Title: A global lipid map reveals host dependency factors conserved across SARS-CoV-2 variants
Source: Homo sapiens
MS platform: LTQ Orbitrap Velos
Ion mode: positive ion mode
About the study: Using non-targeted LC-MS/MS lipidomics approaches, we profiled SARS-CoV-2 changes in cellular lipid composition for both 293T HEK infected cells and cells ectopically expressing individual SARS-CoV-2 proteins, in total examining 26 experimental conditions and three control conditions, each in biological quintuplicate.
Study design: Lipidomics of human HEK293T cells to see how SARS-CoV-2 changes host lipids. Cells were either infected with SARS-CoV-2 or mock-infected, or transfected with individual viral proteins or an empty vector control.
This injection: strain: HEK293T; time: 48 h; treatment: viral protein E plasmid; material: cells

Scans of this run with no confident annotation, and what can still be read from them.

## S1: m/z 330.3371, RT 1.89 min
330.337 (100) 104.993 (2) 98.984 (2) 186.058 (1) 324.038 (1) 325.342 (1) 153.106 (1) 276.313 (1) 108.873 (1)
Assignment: Best ion formula, uncertain: C20H44NO2+.

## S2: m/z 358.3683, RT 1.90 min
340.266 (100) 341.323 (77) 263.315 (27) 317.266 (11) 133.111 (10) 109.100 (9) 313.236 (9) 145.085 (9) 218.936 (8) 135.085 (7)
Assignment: Best ion formula, uncertain: C22H48NO2+. Much of the strong signal is not assigned to this ion.

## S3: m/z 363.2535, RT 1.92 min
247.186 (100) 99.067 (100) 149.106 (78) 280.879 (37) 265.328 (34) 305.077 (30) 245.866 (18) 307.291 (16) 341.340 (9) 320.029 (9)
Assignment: Best ion formula, uncertain: C22H35O4+. A better scan would help confirm this. Much of the strong signal is not assigned to this ion.

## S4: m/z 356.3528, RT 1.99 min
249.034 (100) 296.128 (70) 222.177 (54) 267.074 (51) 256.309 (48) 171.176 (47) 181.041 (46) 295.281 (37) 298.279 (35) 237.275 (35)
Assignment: Best ion formula, uncertain: C22H46NO2+. Much of the strong signal is not assigned to this ion.

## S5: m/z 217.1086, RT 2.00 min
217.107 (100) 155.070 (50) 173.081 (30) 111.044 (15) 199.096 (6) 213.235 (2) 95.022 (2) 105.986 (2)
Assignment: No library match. Formula: undetermined. Low-mass fragments fit 173.081 C8H13O4+, 155.070 C8H11O3+, 111.044 C6H7O2+.

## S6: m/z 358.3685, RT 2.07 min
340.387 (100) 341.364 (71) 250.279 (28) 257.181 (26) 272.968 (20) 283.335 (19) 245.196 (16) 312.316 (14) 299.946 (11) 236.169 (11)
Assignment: The ion is C22H48NO2+. Much of the strong signal is not assigned to this ion.

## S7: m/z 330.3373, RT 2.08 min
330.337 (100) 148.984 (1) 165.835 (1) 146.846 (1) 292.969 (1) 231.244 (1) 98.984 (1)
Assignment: Best ion formula, uncertain: C20H44NO2+.

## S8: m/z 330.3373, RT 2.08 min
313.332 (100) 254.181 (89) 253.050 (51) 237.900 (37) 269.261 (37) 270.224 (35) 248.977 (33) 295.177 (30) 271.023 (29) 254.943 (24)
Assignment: Best ion formula, uncertain: C20H44NO2+. A better scan would help confirm this. Much of the strong signal is not assigned to this ion.

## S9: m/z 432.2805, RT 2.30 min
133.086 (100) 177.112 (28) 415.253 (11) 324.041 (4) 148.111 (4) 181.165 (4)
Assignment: Best ion formula, uncertain: C18H42NO10+. This spectrum alone may not be enough to confirm it.
Peak formulas, by exact mass: 133.086 = C6H13O3+ | 177.112 = C8H17O4+ | 415.253 = C18H39O10+
Structure candidates for C18H38O10 [M+NH4]+, most likely first: Nonaethylene glycol, OCCOCCOCCOCCOCCOCCOCCOCCOCCO, p=55% | something else, p=45%

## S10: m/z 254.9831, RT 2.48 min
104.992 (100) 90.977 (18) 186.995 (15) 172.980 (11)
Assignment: Probably not a sample metabolite as such: salt cluster ion, C5H7O6Na4+.

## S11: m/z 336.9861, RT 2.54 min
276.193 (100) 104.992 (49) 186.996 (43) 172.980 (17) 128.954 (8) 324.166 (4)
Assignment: Reads as inorganic or metal-containing ion. A better scan would help confirm this.

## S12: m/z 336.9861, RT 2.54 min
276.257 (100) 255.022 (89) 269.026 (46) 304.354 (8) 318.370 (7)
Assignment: Reads as inorganic or metal-containing ion. A better scan would help confirm this.

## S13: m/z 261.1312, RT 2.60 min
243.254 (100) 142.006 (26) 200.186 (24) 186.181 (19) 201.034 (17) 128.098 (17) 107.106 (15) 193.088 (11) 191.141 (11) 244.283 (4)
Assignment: Best ion formula, uncertain: C10H22NaO6+. A better scan would help confirm this. Much of the strong signal is not assigned to this ion.

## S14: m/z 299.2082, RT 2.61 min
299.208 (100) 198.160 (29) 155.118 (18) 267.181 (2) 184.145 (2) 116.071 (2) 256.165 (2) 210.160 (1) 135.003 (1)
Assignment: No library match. Ranked ion formulas (unconfirmed): C14H27N4O3+, score 0.77. If right, neutral C14H26N4O3, [M+H]+. Under C14H27N4O3+: peaks explained: 267.181 C13H23N4O2+, 256.165 C12H22N3O3+, 210.160 C11H20N3O+, 198.160 C10H20N3O+, 184.145 C9H18N3O+, 155.118 C8H15N2O+, 116.071 C5H10NO2+.

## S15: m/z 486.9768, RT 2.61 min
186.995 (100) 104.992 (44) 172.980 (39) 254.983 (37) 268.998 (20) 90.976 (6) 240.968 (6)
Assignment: Probably not a sample metabolite as such: salt cluster ion, C10H12O10F3Na6+.

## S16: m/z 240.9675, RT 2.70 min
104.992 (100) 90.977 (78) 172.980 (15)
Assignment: Probably not a sample metabolite as such: salt cluster ion, C4H5O6Na4+.

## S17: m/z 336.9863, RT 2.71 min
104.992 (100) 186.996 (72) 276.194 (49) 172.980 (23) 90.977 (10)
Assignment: Reads as inorganic or metal-containing ion. A better scan would help confirm this.

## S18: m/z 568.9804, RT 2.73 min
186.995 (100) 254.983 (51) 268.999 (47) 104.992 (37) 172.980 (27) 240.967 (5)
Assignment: Probably not a sample metabolite as such: salt cluster ion, C12H15O12F3Na7+.

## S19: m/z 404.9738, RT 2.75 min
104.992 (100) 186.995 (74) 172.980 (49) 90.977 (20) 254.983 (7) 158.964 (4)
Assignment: Probably not a sample metabolite as such: salt cluster ion, C8H9O8F3Na5+.

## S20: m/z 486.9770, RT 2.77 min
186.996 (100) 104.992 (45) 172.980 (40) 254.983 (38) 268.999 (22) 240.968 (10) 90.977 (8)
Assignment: Probably not a sample metabolite as such: salt cluster ion, C10H12O10F3Na6+.

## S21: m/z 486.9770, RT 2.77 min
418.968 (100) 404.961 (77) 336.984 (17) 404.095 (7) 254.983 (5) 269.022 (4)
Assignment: Probably not a sample metabolite as such: salt cluster ion, C10H12O10F3Na6+. A better scan would help confirm this.

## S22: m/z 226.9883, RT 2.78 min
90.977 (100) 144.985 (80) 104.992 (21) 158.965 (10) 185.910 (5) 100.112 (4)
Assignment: Reads as inorganic or metal-containing ion.

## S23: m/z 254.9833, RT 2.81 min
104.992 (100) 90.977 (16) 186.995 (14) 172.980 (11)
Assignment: Probably not a sample metabolite as such: salt cluster ion, C5H7O6Na4+.

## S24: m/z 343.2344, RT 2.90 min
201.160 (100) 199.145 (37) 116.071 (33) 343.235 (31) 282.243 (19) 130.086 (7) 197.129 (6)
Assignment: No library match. Ranked ion formulas (unconfirmed): C16H31N4O4+, score 0.78. If right, neutral C16H30N4O4, [M+H]+. Under C16H31N4O4+: peaks explained: 201.160 C10H21N2O2+, 199.145 C10H19N2O2+, 197.129 C10H17N2O2+, 130.086 C6H12NO2+, 116.071 C5H10NO2+.

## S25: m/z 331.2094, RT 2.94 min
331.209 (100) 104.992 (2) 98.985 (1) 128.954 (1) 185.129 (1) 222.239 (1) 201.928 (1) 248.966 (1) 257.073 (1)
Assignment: The ion is C15H32NaO6+. Another ion of the same compound would help confirm this.

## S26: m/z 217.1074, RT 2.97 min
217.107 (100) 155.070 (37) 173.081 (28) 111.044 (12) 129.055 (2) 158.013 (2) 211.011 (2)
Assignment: Tentatively Lactone G (AA-DEG), O=C1CCCCC(=O)OCCOCCO1 (C10H16O5, [M+H]+). A better scan would help confirm this.
Peak formulas, by exact mass: 111.044 = C6H7O2+ | 129.055 = C6H9O3+ | 155.070 = C8H11O3+ | 173.081 = C8H13O4+ | 217.107 = precursor
Structure candidates, most likely first: Lactone G (AA-DEG), O=C1CCCCC(=O)OCCOCCO1 as [M+H]+, p=62% | bis(2-hydroxyethyl) hexanedioate, O=C(CCCCC(=O)OCCO)OCCO as [M+H-H2O]+, p=6% | 6-[2-(2-hydroxyethoxy)ethoxy]-6-oxohexanoic acid, O=C(O)CCCCC(=O)OCCOCCO as [M+H-H2O]+, p=5% | something else, p=27%

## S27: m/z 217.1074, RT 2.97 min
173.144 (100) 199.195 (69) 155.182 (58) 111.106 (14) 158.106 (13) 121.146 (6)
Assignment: Best ion formula, uncertain: C10H17O5+. A better scan would help confirm this. Much of the strong signal is not assigned to this ion.

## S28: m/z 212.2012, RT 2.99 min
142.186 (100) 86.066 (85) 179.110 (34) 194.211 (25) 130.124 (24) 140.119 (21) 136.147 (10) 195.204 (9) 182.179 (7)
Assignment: Best ion formula, uncertain: C13H26NO+. Much of the strong signal is not assigned to this ion.

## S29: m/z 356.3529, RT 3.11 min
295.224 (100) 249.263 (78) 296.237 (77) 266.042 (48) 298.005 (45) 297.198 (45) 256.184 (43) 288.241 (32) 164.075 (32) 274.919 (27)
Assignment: Best ion formula, uncertain: C22H46NO2+. Much of the strong signal is not assigned to this ion.

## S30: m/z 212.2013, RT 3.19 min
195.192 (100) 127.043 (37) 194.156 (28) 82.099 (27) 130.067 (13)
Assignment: Best ion formula, uncertain: C13H26NO+. Much of the strong signal is not assigned to this ion.

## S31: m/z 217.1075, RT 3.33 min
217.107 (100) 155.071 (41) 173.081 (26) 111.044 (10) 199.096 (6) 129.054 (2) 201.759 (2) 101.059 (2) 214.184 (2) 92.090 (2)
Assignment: Best ion formula, uncertain: C10H17O5+. This spectrum alone may not be enough to confirm it.
Peak formulas, by exact mass: 101.059 = C5H9O2+ | 111.044 = C6H7O2+ | 129.054 = C6H9O3+ | 155.071 = C8H11O3+ | 173.081 = C8H13O4+ | 199.096 = C10H15O4+ | 217.107 = precursor
Structure candidates, most likely first: bis(2-hydroxyethyl) hexanedioate, O=C(CCCCC(=O)OCCO)OCCO as [M+H-H2O]+, p=7% | Lactone G (AA-DEG), O=C1CCCCC(=O)OCCOCCO1 as [M+H]+, p=7% | 6-[2-(2-hydroxyethoxy)ethoxy]-6-oxohexanoic acid, O=C(O)CCCCC(=O)OCCOCCO as [M+H-H2O]+, p=5% | something else, p=81%

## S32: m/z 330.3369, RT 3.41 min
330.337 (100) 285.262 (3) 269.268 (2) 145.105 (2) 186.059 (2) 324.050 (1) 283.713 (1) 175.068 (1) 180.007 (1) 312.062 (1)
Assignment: Best ion formula, uncertain: C20H44NO2+.

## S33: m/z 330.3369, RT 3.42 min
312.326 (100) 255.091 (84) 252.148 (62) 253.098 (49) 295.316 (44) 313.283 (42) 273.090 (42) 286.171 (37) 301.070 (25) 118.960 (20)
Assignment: The ion is C20H44NO2+. Much of the strong signal is not assigned to this ion.

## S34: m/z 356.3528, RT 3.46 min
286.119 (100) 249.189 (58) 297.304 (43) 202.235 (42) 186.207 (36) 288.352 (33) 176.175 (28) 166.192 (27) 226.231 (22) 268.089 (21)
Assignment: Best ion formula, uncertain: C22H46NO2+. Much of the strong signal is not assigned to this ion.
